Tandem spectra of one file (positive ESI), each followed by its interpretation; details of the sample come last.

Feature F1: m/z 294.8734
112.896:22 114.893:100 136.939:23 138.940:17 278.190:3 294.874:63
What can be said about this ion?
Reads as inorganic or metal-containing ion. Confidence 0.80. Observed at 24 s.

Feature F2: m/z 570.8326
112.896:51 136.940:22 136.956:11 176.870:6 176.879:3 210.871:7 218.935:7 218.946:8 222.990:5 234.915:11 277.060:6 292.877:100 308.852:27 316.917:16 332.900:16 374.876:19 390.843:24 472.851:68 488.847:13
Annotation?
Reads as inorganic or metal-containing ion. Confidence 0.80. Observed at 25 s.

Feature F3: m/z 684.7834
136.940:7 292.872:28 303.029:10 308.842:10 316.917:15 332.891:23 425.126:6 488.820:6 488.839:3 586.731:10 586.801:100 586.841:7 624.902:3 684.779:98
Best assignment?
Reads as inorganic or metal-containing ion. Confidence 0.80. Observed at 26 s.

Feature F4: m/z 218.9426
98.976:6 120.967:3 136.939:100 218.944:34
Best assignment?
Reads as inorganic or metal-containing ion. Confidence 0.80. Observed at 27 s.

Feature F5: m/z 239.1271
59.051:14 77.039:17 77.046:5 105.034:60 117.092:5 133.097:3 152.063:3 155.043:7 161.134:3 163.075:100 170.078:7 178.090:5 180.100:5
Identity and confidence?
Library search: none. Formula candidates: C13H19O4+, score 0.48. By mass alone: 77.039 C6H5+. Observed at 32 s.

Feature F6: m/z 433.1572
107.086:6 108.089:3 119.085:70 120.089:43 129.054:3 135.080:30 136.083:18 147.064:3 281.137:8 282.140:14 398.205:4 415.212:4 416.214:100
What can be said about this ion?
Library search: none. No confident formula. By mass alone: 119.085 C9H11+, 107.086 C8H11+. Observed at 35 s.

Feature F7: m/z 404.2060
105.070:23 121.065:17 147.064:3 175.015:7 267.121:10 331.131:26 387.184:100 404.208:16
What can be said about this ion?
Tentative composition C22H30NO6+. Observed at 38 s.

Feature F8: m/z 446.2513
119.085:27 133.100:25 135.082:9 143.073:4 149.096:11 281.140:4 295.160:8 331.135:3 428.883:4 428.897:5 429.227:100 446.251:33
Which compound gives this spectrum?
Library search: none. No confident formula. By mass alone: 149.096 C10H13O+, 119.085 C9H11+. Observed at 47 s.

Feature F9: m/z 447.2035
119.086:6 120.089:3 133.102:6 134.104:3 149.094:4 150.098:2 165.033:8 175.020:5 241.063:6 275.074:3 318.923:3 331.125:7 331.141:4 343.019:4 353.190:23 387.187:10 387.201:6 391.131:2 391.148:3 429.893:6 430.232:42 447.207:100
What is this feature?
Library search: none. No confident formula. By mass alone: 133.102 C10H13+, 119.086 C9H11+. Observed at 48 s.

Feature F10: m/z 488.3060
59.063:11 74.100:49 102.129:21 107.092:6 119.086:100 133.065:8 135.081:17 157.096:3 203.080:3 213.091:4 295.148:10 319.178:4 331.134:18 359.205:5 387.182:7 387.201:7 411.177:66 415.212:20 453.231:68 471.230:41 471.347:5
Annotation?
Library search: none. No confident formula. By mass alone: 119.086 C9H11+, 102.129 C6H16N+. Observed at 49 s.

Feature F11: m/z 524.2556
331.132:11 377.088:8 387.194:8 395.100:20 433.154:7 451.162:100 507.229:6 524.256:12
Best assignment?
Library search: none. Formula candidates: C32H34N3O4+, score 0.56. If right, neutral C32H33N3O4, [M+H]+. Assuming C32H34N3O4+: fragments: 507.229 C32H31N2O4+, 451.162 C28H23N2O4+, 395.100 C24H15N2O4+, 387.194 C26H27O3+, 331.132 C22H19O3+. Observed at 54 s.

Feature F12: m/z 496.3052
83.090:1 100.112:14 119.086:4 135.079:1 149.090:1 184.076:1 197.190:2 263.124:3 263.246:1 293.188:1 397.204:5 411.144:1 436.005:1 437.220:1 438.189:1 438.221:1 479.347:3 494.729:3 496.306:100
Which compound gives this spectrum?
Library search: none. No confident formula. By mass alone: 119.086 C9H11+, 100.112 C6H14N+. Observed at 56 s.

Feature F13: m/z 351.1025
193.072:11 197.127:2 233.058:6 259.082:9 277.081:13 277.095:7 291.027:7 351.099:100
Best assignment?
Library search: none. Formula candidates: C16H19N2O5S+, score 0.21. Observed at 61 s.

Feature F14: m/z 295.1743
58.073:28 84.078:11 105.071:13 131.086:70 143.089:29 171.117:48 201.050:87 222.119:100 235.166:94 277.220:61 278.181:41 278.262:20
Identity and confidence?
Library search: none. No confident formula. By mass alone: 131.086 C10H11+, 105.071 C8H9+. Observed at 63 s.

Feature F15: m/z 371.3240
59.062:6 142.078:3 157.103:6 175.016:5 268.265:100[C17H34NO+] 315.137:8 371.327:32[C21H43N2O3+ precursor]
Annotation?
Tentative composition C21H43N2O3+. Confidence 0.70. Observed at 63 s.

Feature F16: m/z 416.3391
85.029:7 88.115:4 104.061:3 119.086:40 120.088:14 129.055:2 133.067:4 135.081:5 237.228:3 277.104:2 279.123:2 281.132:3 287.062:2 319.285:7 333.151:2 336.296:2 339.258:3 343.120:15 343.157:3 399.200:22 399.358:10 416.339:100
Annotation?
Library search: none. No confident formula. By mass alone: 135.081 C9H11O+, 129.055 C6H9O3+, 119.086 C9H11+, 85.029 C4H5O2+. Observed at 64 s.

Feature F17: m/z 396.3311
89.062:8 133.087:7 151.094:3 229.216:4 239.149:12[C10H23O6+] 379.305:100[C20H43O6+ (NH3 lost)] 396.330:60[C20H46NO6+ precursor]
Identity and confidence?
[M+NH4]+ of C20H42O6; a weak lead is 2-[2-[2-[2-(2-decoxyethoxy)ethoxy]ethoxy]ethoxy]ethanol, CCCCCCCCCCOCCOCCOCCOCCOCCO or something close to it. Likely class: Organooxygen compounds. A better scan would help confirm this. Confidence 0.51. Observed at 71 s.
Possible structures for C20H42O6 [M+NH4]+ (probability): 0.51 2-[2-[2-[2-(2-decoxyethoxy)ethoxy]ethoxy]ethoxy]ethanol, CCCCCCCCCCOCCOCCOCCOCCOCCO; 0.49 not listed

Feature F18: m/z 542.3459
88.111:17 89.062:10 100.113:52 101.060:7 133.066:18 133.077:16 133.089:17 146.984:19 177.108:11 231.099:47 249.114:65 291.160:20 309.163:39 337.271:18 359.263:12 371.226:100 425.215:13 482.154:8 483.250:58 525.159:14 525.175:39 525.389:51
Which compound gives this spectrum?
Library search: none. No confident formula. By mass alone: 100.113 C6H14N+, 88.111 C5H14N+. Observed at 76 s.

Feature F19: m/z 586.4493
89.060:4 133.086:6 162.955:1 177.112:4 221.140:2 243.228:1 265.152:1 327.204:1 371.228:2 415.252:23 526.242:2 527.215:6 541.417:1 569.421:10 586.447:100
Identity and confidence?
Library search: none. No confident formula. Precursor loses NH3 to 569.421. By mass alone: 89.060 C4H9O2+. Often a marker: 89.060 (polyethylene glycol unit); isomers are possible. Observed at 77 s.

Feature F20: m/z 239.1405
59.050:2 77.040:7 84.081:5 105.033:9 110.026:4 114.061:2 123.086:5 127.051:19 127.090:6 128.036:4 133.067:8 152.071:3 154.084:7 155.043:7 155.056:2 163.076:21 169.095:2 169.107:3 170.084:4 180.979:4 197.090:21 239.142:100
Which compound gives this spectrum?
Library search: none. No confident formula. By mass alone: 152.071 C8H10NO2+, 84.081 C5H10N+, 59.050 C3H7O+. Often a marker: 84.081 (lysine or pipecolate immonium); isomers are possible. Observed at 81 s.

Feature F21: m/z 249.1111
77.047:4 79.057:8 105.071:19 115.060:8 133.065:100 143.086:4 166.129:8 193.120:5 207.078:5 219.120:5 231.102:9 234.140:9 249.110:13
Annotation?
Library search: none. Formula candidates: C14H17O4+, score 0.68. If right, neutral C14H16O4, [M+H]+. Assuming C14H17O4+: main product ions: 231.102 C14H15O3+, 143.086 C11H11+, 133.065 C9H9O+. Observed at 81 s.

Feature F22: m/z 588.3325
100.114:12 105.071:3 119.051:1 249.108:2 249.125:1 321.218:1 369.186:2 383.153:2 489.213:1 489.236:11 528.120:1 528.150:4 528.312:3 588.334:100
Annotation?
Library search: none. No confident formula. Precursor loses C2H4O2 to 528.312. By mass alone: 105.071 C8H9+. Observed at 93 s.

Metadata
Species named by the depositors: Homo sapiens
Project: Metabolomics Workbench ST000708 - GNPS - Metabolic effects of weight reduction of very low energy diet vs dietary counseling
